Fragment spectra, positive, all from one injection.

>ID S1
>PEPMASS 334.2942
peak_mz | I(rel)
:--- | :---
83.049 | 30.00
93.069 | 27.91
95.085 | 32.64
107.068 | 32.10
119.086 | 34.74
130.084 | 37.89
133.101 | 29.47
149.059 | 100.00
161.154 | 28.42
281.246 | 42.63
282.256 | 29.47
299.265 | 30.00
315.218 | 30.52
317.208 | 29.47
Tentative composition C18H40NO4+. This scan alone may not settle the call. tR 5.8 min.

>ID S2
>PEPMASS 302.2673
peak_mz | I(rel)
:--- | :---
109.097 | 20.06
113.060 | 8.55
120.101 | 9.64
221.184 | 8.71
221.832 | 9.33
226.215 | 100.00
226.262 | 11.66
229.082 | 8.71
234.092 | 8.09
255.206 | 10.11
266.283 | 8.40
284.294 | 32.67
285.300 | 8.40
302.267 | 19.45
Tentative composition C17H36NO3+. This scan alone may not settle the call. (p = 0.72). tR 5.8 min.
Fragment ions: 302.267: C17H36NO3+ (precursor); 226.215: C14H28NO+ loss of C3H8O2; 120.101: C5H14NO2+; 113.060: C6H9O2+

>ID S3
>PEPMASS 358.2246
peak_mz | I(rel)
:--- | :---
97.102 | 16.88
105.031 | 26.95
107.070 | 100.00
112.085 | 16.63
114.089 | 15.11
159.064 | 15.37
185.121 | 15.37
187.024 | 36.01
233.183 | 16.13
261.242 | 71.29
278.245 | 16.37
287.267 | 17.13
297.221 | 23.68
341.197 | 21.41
Composition C15H36NO6S+; not identified further. This scan alone may not settle the call. tR 5.8 min.

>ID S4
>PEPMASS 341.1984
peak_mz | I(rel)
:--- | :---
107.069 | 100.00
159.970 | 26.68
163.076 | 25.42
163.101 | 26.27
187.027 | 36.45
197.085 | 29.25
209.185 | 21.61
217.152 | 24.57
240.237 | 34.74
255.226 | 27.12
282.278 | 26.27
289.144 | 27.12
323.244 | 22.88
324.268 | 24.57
Composition C15H33O6S+; not identified further. This scan alone may not settle the call. Much of the strong signal is not assigned to this ion. tR 5.8 min.

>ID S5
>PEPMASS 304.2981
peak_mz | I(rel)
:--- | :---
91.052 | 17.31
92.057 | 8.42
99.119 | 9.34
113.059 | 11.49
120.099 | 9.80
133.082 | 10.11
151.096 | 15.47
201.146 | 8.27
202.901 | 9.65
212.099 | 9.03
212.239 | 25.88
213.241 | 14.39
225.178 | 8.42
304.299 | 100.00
Composition C21H38N+; not identified further. This scan alone may not settle the call. tR 5.9 min.

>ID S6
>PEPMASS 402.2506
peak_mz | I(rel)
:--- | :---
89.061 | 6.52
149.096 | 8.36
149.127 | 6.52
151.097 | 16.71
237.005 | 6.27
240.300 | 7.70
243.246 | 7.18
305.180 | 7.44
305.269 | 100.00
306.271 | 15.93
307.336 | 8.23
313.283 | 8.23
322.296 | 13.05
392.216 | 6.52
Ion C17H40NO7S+, likely [M+NH4]+ of C17H36O7S; structure open. This scan alone may not settle the call. (p = 0.80). tR 5.9 min.
Fragment ions: 305.269: C17H37O4+ loss of H3NO3S; 305.180: C15H29O4S+ loss of C2H11NO3; 151.097: C6H15O4+; 149.096: C10H13O+
Candidates for C17H36O7S [M+NH4]+, with the chance of each: 34% 2-[2-(2-undecoxyethoxy)ethoxy]ethyl hydrogen sulfate, CCCCCCCCCCCOCCOCCOCCOS(=O)(=O)O; 66% none of these

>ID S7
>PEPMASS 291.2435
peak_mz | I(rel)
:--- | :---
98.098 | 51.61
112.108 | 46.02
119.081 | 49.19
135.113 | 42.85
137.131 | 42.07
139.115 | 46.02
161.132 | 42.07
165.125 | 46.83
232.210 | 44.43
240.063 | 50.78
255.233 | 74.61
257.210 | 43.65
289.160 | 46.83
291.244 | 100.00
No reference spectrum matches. No confident formula. tR 5.9 min.

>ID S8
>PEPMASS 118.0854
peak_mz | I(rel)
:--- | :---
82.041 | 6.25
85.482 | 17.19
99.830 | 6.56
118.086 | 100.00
Tentative composition C5H12NO2+. This scan alone may not settle the call. tR 5.9 min.

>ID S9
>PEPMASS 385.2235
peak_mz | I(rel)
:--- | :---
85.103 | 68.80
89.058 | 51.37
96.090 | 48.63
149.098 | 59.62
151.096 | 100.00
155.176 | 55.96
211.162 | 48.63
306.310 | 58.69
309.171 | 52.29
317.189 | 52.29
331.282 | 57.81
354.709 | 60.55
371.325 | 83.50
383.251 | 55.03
Tentative composition C17H37O7S+. This scan alone may not settle the call. Much of the strong signal is not assigned to this ion. tR 5.9 min.

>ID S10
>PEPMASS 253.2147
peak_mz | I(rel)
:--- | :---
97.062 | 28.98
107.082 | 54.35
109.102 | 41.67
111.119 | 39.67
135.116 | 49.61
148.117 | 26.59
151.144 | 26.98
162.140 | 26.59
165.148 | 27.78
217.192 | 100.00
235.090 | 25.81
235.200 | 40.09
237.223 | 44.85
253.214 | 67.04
Composition C16H29O2+; not identified further. This scan alone may not settle the call. Much of the strong signal is not assigned to this ion. tR 5.9 min.

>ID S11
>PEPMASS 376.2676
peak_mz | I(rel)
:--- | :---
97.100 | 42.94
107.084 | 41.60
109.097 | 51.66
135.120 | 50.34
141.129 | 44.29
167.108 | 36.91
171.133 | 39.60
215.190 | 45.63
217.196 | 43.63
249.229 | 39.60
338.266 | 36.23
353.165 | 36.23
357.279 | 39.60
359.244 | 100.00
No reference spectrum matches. No confident formula. Small ions: 97.100 C7H13+. tR 6.0 min.

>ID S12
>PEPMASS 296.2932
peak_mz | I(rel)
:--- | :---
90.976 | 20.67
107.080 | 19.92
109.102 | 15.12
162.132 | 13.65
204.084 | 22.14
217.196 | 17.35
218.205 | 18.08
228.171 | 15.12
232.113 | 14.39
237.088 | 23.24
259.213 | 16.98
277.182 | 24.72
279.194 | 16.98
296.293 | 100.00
Tentative composition C19H38NO+. This scan alone may not settle the call. Much of the strong signal is not assigned to this ion. tR 6.0 min.

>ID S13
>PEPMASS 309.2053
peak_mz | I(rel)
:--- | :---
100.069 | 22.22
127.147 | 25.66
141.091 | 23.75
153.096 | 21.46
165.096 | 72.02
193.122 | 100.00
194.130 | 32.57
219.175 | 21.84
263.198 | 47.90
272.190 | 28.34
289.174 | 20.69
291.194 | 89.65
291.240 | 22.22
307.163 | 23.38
Tentative composition C18H29O4+. tR 6.0 min.

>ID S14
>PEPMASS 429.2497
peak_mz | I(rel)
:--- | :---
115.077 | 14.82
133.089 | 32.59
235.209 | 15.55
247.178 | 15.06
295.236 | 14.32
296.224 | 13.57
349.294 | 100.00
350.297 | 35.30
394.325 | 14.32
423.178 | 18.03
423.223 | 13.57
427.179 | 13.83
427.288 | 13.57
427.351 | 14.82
Tentative composition C19H41O8S+. This scan alone may not settle the call. Much of the strong signal is not assigned to this ion. tR 6.0 min.

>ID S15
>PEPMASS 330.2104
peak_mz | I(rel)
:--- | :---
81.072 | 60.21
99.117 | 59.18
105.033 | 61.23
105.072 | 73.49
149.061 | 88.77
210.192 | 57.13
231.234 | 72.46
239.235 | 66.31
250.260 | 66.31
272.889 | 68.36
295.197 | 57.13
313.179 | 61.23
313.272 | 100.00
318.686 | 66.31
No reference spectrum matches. No confident formula. Small ions: 99.117 C7H15+. tR 6.0 min.

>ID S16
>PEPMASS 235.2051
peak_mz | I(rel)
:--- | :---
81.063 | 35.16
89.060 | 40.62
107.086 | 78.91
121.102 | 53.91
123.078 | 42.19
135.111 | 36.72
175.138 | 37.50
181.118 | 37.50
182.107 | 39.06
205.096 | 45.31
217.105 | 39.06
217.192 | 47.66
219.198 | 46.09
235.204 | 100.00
Tentative composition C16H27O+. This scan alone may not settle the call. Much of the strong signal is not assigned to this ion. tR 6.0 min.

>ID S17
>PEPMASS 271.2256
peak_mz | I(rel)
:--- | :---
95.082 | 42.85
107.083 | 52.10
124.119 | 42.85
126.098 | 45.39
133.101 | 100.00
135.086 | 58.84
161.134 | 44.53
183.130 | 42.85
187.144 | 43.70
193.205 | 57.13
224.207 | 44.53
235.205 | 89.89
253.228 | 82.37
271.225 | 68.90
Tentative composition C16H31O3+. This scan alone may not settle the call. Much of the strong signal is not assigned to this ion. tR 6.0 min.

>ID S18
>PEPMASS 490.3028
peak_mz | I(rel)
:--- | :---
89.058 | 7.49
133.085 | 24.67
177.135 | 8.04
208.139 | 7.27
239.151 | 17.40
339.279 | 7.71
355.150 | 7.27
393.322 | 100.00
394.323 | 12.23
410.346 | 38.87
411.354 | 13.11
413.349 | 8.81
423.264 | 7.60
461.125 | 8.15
Ion C21H48NO9S+, likely [M+NH4]+ of C21H44O9S; structure open. Class: Organic sulfuric acids and derivatives. This scan alone may not settle the call. (p = 0.88). tR 6.0 min.
Fragment ions: 393.322: C21H45O6+ loss of H3NO3S; 133.085: C6H13O3+; 89.058: C4H9O2+
Candidates for C21H44O9S [M+NH4]+, with the chance of each: 14% CCCCCCCCCCCOCCOCCOCCOCCOCCOS(=O)(=O)O (in silico); 86% none of these

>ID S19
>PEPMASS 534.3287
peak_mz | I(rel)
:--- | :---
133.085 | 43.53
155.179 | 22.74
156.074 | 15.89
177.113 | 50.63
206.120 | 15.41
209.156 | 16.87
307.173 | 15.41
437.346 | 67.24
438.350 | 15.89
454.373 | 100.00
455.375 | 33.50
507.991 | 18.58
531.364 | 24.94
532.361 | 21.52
Tentative composition C23H52NO10S+. This scan alone may not settle the call. tR 6.0 min.

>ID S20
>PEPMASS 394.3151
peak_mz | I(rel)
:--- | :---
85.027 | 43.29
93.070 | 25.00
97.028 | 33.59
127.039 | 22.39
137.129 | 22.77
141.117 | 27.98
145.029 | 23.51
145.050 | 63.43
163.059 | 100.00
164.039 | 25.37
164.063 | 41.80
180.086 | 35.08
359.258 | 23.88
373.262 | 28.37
Tentative composition C20H44NO6+. tR 6.1 min.

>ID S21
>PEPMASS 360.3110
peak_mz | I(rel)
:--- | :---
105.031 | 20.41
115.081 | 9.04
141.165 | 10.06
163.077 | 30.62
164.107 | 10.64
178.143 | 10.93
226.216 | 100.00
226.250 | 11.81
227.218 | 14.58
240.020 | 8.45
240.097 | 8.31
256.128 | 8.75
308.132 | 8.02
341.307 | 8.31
Tentative composition C20H42NO4+. (p = 0.55). tR 6.1 min.
Fragment ions: 226.216: C14H28NO+; 178.143: C8H20NO3+; 164.107: C10H14NO+; 141.165: C10H21+
Candidates for C20H41NO4 [M+H]+, with the chance of each: 20% N-[2-[2-(2-hydroxypropoxy)propoxy]ethyl]dodecanamide, CCCCCCCCCCCC(=O)NCCOCC(C)OCC(C)O; 4% N-[3-(4-ethoxy-2-hydroxybutoxy)propyl]undecanamide, CCCCCCCCCCC(=O)NCCCOCC(O)CCOCC; 76% none of these

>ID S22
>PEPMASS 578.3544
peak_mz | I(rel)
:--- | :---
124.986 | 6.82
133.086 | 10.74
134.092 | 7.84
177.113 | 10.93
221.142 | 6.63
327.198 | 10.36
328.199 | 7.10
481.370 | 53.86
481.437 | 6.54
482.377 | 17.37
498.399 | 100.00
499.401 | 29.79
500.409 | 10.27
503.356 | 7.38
Tentative composition C25H56NO11S+. tR 6.1 min.

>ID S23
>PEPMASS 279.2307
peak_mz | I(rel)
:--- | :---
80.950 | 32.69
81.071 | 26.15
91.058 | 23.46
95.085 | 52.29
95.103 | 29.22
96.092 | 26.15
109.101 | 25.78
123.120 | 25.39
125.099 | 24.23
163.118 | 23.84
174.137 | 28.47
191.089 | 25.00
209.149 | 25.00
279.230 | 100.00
Tentative composition C18H31O2+. Much of the strong signal is not assigned to this ion. tR 6.1 min.

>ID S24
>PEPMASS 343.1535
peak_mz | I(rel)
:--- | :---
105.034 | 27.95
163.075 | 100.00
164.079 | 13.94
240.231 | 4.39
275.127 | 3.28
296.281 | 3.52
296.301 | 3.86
Tentatively Di(propylene glycol) dibenzoate, CC(COCC(C)OC(=O)c1ccccc1)OC(=O)c1ccccc1 (C20H22O5, [M+H]+). This scan alone may not settle the call. (p = 0.56). tR 6.1 min.
Fragment ions: 163.075: C10H11O2+; 105.034: C7H5O+
Candidates for C20H22O5 [M+H]+, with the chance of each: 56% Di(propylene glycol) dibenzoate, CC(COCC(C)OC(=O)c1ccccc1)OC(=O)c1ccccc1; 7% 2-(2-benzoyloxypropoxy)propyl benzoate, CC(COC(=O)c1ccccc1)OCC(C)OC(=O)c1ccccc1; 5% 3-(3-benzoyloxypropoxy)propyl benzoate, O=C(OCCCOCCCOC(=O)c1ccccc1)c1ccccc1; 32% none of these

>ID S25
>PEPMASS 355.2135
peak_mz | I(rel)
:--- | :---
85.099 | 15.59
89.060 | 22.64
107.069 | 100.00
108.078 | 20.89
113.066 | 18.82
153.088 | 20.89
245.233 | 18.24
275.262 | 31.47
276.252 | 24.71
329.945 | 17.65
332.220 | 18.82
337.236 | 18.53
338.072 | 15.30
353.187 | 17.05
Tentative composition C16H35O6S+. This scan alone may not settle the call. Much of the strong signal is not assigned to this ion. tR 6.2 min.

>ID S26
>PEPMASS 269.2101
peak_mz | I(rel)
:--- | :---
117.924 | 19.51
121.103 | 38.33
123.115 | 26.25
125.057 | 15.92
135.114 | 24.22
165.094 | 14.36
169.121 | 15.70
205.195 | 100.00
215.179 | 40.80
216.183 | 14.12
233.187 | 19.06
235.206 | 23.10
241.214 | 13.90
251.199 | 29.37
Tentative composition C16H29O3+. Much of the strong signal is not assigned to this ion. tR 6.2 min.

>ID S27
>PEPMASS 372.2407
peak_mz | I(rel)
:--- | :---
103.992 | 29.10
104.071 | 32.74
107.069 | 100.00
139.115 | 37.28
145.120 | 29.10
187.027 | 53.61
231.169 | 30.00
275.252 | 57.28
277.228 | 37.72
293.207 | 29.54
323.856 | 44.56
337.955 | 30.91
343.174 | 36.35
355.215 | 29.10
Composition C16H38NO6S+; not identified further. This scan alone may not settle the call. Much of the strong signal is not assigned to this ion. tR 6.2 min.

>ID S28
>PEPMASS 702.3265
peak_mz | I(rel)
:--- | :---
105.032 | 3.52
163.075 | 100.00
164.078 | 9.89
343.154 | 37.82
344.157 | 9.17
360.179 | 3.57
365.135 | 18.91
Tentatively Di(propylene glycol) dibenzoate, CC(COCC(C)OC(=O)c1ccccc1)OC(=O)c1ccccc1 (C20H22O5, [2M+NH4]+). Another ion of the same compound would help confirm this. (p = 0.54). tR 6.3 min.
Fragment ions: 343.154: C20H23O5+; 163.075: C10H11O2+

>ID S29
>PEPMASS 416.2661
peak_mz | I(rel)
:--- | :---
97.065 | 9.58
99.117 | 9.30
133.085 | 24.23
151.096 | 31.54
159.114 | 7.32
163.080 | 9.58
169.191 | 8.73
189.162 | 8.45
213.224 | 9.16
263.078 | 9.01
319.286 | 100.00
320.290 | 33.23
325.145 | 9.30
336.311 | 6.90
Tentatively 2-[2-(2-dodecoxyethoxy)ethoxy]ethyl hydrogen sulfate, CCCCCCCCCCCCOCCOCCOCCOS(=O)(=O)O or a related isomer (C18H38O7S, [M+NH4]+). This scan alone may not settle the call. (p = 0.58). tR 6.3 min.
Fragment ions: 319.286: C18H39O4+ loss of H3NO3S; 189.162: C14H21+; 151.096: C6H15O4+; 133.085: C6H13O3+; 99.117: C7H15+; 97.065: C6H9O+
Candidates for C18H38O7S [M+NH4]+, with the chance of each: 58% 2-[2-(2-dodecoxyethoxy)ethoxy]ethyl hydrogen sulfate, CCCCCCCCCCCCOCCOCCOCCOS(=O)(=O)O; 42% none of these

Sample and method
Sample origin: Homo sapiens
Acquired on: maXis
Sample metadata: method: C18 positive ESI, maXis Q-TOF; clinical group: healthy; treatment: personal products resumed; material: skin swab, Arm; time: week 8
Study: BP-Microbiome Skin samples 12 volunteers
